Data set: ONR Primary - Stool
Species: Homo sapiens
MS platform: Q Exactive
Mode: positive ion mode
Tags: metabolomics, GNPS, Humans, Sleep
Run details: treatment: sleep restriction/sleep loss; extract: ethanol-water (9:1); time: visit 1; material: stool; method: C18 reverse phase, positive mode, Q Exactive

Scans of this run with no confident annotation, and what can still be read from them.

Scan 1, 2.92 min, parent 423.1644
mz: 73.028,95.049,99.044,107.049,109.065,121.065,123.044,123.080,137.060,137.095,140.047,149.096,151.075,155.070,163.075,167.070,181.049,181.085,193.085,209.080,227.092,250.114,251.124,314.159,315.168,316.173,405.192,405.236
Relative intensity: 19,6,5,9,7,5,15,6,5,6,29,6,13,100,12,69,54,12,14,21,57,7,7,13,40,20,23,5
assignment: C3H5O2+,C6H7O+,C5H7O2+,C7H7O+,C7H9O+,C8H9O+,C7H7O2+,-,C8H9O2+,-,C7H8O3+•,-,C9H11O2+,C8H11O3+,C10H11O2+,C9H11O3+,C9H9O4+,-,-,C11H13O4+,C11H15O5+,-,-,-,-,-,-,-
ID: Tentative composition C21H27O9+. Confidence 0.85.
Ranked candidates: COc1cc(C(O)C(CO)Oc2c(OC)cc(C(O)C(O)CO)cc2OC)ccc1O as [M+H-H2O]+: 0.13 | COc1cc(C(O)C(CO)Oc2c(OC)cc(C(=O)CCO)cc2OC)ccc1O as [M+H]+: 0.05 | none of these: 0.82

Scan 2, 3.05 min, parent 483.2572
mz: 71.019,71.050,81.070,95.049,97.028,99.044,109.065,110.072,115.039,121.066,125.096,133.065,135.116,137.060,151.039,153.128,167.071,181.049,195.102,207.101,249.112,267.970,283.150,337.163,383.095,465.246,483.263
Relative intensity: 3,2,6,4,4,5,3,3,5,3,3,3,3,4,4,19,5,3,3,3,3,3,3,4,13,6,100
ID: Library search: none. No formula scored well. Mass differences fit H2O to 465.246. Small ions: 167.071 C9H11O3+, 153.128 C10H17O+, 135.116 C10H15+, 115.039 C5H7O3+, 109.065 C7H9O+, 99.044 C5H7O2+, 97.028 C5H5O2+, 95.049 C6H7O+, 81.070 C6H9+, 71.050 C4H7O+.

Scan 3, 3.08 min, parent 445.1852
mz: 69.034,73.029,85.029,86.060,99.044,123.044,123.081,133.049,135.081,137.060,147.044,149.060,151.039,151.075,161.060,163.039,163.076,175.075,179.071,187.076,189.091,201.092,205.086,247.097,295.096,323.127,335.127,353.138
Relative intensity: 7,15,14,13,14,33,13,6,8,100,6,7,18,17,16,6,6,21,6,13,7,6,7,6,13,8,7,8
assignment: C4H5O+,C3H5O2+,C4H5O2+,-,C5H7O2+,C7H7O2+,-,C5H9O4+,-,C8H9O2+,C9H7O2+,C9H9O2+,C8H7O3+,C9H11O2+,C10H9O2+,C9H7O3+,C10H11O2+,C11H11O2+,C10H11O3+,C12H11O2+,C12H13O2+,C13H13O2+,C12H13O3+,C14H15O4+,C18H15O4+,C20H19O4+,C21H19O4+,C21H21O5+
ID: Tentative composition C24H29O8+. Confidence 0.57.

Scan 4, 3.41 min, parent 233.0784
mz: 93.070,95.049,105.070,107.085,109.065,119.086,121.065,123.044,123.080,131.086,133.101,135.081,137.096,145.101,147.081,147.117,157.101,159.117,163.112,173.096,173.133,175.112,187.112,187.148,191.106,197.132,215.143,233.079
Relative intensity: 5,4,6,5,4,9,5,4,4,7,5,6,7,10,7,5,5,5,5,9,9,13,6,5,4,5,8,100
assignment: C7H9+,C6H7O+,C8H9+,C8H11+,C7H9O+,C9H11+,C8H9O+,C7H7O2+,-,C10H11+,-,-,C9H13O+,-,C10H11O+,-,-,-,-,-,-,-,-,-,-,-,-,C11H14NaO4+ precursor
ID: Tentative composition C11H14NaO4+. Confidence 0.59.

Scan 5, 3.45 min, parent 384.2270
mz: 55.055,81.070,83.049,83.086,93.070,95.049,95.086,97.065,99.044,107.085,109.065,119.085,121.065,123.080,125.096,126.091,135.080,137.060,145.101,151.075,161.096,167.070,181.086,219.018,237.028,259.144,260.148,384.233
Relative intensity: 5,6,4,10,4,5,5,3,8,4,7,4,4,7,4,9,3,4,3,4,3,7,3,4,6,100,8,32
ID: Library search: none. Tentative formulas, best first: C22H30N3O3+ (score 0.15, explains 87%). Small ions: 126.091 C7H12NO+, 109.065 C7H9O+, 99.044 C5H7O2+, 95.049 C6H7O+, 83.086 C6H11+, 81.070 C6H9+.

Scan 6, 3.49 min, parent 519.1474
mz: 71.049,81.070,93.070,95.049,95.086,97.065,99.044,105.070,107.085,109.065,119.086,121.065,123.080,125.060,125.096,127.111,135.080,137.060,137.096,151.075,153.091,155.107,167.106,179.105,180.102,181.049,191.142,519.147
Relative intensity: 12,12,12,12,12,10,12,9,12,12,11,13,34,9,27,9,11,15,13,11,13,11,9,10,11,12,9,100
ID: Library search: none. Tentative formulas, best first: C25H27O12+ (score 0.44, explains 96%); C23H28NaO12+ (score 0.15, explains 96%). Small ions: 155.107 C9H15O2+, 137.096 C9H13O+, 125.060 C7H9O2+, 121.065 C8H9O+, 119.086 C9H11+, 109.065 C7H9O+, 107.085 C8H11+, 105.070 C8H9+, 99.044 C5H7O2+, 95.086 C7H11+, 95.049 C6H7O+, 93.070 C7H9+, 81.070 C6H9+, 71.049 C4H7O+.

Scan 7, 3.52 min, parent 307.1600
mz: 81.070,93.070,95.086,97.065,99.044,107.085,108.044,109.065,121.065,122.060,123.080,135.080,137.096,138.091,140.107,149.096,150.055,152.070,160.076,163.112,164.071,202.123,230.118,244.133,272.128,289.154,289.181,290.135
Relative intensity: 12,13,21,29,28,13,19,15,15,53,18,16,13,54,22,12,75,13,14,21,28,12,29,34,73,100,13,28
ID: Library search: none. No formula scored well. Mass differences fit NH3 to 290.135. Small ions: 140.107 C8H14NO+, 138.091 C8H12NO+, 122.060 C7H8NO+, 108.044 C6H6NO+, 107.085 C8H11+, 99.044 C5H7O2+, 97.065 C6H9O+, 95.086 C7H11+, 93.070 C7H9+, 81.070 C6H9+.

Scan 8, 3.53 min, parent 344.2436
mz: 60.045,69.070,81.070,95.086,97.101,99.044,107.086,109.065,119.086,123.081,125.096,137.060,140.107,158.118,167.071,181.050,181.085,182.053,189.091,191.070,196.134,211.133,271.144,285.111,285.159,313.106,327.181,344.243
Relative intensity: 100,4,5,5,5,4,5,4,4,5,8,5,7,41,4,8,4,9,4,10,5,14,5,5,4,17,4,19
assignment: C2H6NO+,C5H9+,C6H9+,C7H11+,C7H13+,-,C8H11+,C7H9O+,C9H11+,-,-,C8H9O2+,C8H14NO+,C8H16NO2+,C9H11O3+,C9H9O4+,C10H13O3+,-,C12H13O2+,-,C11H18NO2+,C12H19O3+,-,-,-,-,-,C18H34NO5+ precursor
ID: Tentative composition C18H34NO5+. This scan alone may not settle the call. Confidence 0.81.
